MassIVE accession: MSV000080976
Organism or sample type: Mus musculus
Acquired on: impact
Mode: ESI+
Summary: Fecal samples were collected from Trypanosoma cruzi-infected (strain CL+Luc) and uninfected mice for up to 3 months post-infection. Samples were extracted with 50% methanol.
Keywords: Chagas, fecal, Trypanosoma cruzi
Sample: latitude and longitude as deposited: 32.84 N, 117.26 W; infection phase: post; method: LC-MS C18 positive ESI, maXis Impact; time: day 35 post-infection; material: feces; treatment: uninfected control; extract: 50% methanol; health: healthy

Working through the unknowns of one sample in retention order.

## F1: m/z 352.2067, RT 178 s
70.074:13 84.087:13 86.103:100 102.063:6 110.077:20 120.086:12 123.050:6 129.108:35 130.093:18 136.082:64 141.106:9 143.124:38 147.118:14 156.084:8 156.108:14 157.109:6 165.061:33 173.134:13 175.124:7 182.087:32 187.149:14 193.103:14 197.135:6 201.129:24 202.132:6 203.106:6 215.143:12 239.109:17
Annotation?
By mass alone: 173.134 C13H17+, 147.118 C11H15+. No formula scored well. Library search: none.

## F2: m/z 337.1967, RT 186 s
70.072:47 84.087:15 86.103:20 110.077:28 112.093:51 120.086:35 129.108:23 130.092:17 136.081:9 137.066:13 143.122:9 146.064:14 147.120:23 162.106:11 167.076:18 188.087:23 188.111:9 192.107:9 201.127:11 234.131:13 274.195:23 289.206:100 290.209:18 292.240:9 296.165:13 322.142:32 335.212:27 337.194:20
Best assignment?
Likely calcium adduct ion: CaC14H35NO3S+. Estimated probability 0.59.

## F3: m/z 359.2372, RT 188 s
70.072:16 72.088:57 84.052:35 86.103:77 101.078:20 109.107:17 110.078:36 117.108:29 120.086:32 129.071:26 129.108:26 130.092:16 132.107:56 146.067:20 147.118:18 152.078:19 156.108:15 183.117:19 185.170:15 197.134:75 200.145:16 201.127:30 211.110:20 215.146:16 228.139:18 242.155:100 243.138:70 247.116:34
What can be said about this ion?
By mass alone: 147.118 C11H15+, 129.071 C10H9+. No formula scored well. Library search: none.

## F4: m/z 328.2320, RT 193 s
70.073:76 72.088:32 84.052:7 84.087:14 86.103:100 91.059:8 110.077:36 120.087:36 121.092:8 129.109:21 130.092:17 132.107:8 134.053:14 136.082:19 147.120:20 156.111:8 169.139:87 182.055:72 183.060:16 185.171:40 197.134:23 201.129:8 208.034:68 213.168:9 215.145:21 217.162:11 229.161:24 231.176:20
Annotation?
Best ion formula, uncertain: C14H34NO7+. The call may need more than this one scan. Much of the strong signal is not assigned to this ion.

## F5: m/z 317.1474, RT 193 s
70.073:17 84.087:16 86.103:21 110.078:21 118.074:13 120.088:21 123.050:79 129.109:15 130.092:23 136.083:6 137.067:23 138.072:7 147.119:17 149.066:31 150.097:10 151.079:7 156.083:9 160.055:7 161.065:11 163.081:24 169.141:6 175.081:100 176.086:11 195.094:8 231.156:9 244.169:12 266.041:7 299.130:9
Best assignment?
Best ion formula, uncertain: C15H22N2NaO4+. Another ion of the same compound would help confirm this.

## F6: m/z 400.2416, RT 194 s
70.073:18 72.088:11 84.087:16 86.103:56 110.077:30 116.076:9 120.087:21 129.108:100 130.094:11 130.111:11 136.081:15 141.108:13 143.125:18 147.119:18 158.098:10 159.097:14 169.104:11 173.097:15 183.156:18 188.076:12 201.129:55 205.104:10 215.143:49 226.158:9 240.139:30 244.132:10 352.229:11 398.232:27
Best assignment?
By mass alone: 158.098 C11H12N+, 147.119 C11H15+. No formula scored well. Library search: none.

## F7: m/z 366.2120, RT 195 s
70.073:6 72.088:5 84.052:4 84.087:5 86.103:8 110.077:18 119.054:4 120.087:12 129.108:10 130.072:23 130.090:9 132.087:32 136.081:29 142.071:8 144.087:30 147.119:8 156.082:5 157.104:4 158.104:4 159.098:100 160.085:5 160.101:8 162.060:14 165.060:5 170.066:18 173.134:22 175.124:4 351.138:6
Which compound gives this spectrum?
By mass alone: 173.134 C13H17+, 156.082 C11H10N+, 147.119 C11H15+. No formula scored well. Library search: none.

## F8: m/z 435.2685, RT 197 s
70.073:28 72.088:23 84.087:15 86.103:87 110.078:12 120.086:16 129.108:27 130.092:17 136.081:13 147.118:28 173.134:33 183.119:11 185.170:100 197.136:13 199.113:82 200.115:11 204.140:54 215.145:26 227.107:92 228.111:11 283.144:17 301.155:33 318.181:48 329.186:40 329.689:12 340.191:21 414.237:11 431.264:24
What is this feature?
By mass alone: 173.134 C13H17+, 147.118 C11H15+. No formula scored well. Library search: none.

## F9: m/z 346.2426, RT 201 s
74.068:8 84.087:6 86.103:39 101.078:11 110.078:7 120.087:9 124.119:4 129.107:5 130.072:4 130.091:5 132.109:3 142.128:22 143.124:9 157.139:5 169.139:5 187.149:100[C14H19+ loss of C7H13NO3] 188.152:6 215.144:4[C15H19O+ loss of C6H13NO2]
What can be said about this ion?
Best ion formula, uncertain: C21H32NO3+. This scan alone may not settle the call. Estimated probability 0.67.

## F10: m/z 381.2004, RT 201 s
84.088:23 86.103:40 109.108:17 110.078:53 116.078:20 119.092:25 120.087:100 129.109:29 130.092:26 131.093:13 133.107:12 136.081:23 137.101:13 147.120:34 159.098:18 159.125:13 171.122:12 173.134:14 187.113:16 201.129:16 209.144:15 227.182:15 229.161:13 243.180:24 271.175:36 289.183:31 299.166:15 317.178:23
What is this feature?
By mass alone: 173.134 C13H17+. No formula scored well. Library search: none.

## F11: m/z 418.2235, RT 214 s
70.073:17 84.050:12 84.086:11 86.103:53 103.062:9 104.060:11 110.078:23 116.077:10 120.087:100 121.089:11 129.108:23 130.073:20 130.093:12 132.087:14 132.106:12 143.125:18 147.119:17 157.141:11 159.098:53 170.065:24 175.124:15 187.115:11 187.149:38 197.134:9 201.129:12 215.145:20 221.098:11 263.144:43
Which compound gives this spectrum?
Neutral losses: C8H13NO5 to 215.145. By mass alone: 147.119 C11H15+. No formula scored well. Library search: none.

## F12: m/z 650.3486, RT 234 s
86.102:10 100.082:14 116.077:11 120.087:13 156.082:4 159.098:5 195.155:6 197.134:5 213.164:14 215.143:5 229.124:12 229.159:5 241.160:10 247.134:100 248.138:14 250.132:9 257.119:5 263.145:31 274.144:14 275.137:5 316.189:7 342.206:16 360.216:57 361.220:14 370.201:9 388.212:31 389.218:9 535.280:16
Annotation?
Ranked ion formulas (unconfirmed): C41H48NO6+ 0.12. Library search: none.

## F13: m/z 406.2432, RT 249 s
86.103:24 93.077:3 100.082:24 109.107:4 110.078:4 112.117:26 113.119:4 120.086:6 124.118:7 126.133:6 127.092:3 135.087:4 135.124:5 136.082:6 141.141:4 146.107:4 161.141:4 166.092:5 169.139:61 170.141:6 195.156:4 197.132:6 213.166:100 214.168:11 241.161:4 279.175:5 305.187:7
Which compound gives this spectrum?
Best ion formula, uncertain: C17H37NNaO8+. Another ion of the same compound would help confirm this. Much of the strong signal is not assigned to this ion.

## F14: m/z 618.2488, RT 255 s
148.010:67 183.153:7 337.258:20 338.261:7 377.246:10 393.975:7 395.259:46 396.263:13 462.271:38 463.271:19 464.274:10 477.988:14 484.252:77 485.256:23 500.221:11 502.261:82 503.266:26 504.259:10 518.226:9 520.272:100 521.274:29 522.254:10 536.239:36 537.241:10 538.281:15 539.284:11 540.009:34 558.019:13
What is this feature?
Best ion formula, uncertain: C26H46NNaO10PS+. Estimated probability 0.58.
Structure candidates for C26H46NO10PS [M+Na]+, most likely first: CC(CCC(=O)NCCS(=O)(=O)O)C1CCC2C3C(O)CC4CC(OP(=O)(O)O)CCC4(C)C3CC(O)C12C: 0.15 | not listed: 0.85

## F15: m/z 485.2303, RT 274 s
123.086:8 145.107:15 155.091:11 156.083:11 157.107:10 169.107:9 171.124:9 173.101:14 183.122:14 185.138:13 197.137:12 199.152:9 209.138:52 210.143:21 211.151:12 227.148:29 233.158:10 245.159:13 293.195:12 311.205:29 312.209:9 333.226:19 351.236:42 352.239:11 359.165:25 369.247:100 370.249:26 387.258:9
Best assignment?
Best ion formula, uncertain: C24H38O8P+. Much of the strong signal is not assigned to this ion.

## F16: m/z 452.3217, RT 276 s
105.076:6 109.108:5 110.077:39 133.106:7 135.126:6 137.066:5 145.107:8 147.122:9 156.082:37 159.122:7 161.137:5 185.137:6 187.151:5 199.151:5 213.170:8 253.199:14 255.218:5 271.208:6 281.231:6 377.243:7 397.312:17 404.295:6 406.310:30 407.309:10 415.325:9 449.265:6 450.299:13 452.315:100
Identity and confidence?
By mass alone: 156.082 C11H10N+. No formula scored well. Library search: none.

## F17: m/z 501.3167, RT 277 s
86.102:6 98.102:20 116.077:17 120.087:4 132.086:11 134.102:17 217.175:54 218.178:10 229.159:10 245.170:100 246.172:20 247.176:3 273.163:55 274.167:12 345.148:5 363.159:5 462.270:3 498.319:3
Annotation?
Ranked ion formulas (unconfirmed): C29H45N2O3S+ 0.10. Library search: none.

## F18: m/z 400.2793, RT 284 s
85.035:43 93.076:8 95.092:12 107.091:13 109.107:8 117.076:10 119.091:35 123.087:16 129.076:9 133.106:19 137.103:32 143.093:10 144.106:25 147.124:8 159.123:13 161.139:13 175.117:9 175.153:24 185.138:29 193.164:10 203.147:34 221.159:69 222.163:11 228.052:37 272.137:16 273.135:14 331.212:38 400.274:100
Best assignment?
By mass alone: 161.139 C6H17N4O+, 147.124 C5H15N4O+. No formula scored well. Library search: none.

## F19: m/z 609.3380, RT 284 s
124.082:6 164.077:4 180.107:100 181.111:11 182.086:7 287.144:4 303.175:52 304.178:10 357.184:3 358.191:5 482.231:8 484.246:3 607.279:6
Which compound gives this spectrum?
Best ion formula, uncertain: C33H45N4O7+.
